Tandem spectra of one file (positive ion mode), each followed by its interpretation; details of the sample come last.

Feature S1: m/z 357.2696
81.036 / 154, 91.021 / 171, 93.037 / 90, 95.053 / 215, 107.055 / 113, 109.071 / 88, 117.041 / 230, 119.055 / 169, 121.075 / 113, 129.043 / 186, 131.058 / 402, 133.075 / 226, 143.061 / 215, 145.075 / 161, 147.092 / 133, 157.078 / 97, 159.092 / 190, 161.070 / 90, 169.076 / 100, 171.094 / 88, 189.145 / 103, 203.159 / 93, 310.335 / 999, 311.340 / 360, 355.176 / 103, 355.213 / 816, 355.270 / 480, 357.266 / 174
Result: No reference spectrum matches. No confident formula. Small ions: 147.092 C9H11N2+, 143.061 C9H7N2+. Retention time: 6.6 min.

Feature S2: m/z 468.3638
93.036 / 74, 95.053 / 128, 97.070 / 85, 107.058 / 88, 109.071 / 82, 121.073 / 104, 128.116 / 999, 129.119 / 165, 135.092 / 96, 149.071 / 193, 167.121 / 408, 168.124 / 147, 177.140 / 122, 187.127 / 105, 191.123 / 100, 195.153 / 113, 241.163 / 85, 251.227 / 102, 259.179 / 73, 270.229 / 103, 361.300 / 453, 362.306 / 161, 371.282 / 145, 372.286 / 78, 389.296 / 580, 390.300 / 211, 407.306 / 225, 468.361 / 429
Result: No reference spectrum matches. No confident formula. Small ions: 135.092 C8H11N2+. Retention time: 4.6 min.

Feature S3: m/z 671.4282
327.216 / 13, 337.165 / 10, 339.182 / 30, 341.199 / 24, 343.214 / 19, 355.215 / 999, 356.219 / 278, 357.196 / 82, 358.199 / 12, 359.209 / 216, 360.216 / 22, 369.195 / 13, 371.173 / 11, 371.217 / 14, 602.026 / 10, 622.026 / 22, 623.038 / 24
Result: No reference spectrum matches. Candidate ion formulas, none certain: C38H59N2O8+ (85% of fragment height). Retention time: 1.7 min.

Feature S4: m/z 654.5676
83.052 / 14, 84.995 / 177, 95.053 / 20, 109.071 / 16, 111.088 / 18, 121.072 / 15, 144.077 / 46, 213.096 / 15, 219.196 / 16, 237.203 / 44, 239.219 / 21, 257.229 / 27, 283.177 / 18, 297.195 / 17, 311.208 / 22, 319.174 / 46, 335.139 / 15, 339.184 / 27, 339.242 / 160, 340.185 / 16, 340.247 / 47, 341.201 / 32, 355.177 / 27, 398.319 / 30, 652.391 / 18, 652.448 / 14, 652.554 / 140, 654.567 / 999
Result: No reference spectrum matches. No confident formula. Small ions: 144.077 C5H10N3O2+. Retention time: 8.1 min.

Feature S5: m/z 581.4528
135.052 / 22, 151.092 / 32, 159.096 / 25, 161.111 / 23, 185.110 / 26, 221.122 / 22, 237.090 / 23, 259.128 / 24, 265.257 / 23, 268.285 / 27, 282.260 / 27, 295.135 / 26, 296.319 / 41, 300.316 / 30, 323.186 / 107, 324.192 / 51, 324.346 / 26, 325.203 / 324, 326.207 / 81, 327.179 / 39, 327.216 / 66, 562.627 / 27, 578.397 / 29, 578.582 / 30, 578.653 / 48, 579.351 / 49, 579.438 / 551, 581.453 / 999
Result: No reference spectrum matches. Candidate ion formulas, none certain: C33H61N2O6+ (43% of fragment height). Retention time: 10.6 min.

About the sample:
Organism or sample type: Sarcophyton glaucum
Mass spectrometer: maXis
Latitude and longitude as deposited: 7.31 N, 134.52 E
Material: soft coral crude extract
Extract: dichloromethane-methanol (1:1)
Strain: S. glaucum clade F
Method: C18 reverse phase, ESI positive, maXis
Setting: KB Channel
Dataset: Sarcophyton coral samples from Palau
MassIVE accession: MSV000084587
